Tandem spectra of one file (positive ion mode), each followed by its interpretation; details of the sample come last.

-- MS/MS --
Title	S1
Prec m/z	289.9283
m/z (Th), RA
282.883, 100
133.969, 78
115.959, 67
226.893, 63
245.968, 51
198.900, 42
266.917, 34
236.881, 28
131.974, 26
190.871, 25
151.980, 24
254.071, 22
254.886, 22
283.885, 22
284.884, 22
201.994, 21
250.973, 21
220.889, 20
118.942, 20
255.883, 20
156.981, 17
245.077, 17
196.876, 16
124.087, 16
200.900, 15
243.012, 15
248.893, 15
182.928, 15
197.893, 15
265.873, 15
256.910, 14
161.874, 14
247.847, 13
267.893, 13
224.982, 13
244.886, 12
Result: Likely inorganic or metal-containing ion. Retention time: 762 s.

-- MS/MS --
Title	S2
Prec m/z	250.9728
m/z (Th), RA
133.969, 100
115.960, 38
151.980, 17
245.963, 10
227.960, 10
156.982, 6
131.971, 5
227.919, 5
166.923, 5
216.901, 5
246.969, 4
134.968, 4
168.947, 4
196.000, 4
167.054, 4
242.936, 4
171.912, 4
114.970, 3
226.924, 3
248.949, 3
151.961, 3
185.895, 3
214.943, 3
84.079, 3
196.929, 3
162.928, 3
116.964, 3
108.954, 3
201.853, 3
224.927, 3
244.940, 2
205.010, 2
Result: Likely inorganic or metal-containing ion. Retention time: 763 s.

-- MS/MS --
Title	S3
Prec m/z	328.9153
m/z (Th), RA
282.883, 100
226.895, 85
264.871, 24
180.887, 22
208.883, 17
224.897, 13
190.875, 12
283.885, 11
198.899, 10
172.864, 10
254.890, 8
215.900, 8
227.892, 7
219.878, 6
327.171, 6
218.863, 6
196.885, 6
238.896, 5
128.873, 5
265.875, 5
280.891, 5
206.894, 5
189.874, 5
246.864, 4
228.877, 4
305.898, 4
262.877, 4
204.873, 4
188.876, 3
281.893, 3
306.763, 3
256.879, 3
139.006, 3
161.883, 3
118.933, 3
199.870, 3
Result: Likely inorganic or metal-containing ion. Retention time: 763 s.

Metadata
Organism: Homo sapiens
Mass spectrometer: maXis
Study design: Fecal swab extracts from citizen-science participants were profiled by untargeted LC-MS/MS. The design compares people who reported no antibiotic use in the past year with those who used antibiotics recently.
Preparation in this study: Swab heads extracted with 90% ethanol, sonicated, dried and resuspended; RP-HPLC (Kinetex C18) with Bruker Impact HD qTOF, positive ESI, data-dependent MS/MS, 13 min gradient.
Extract: 90% ethanol
Material: feces (swab extract)
Method: RP C18 LC-MS/MS positive, maXis qTOF
Data set: AMG 500 antibiotics 09222016
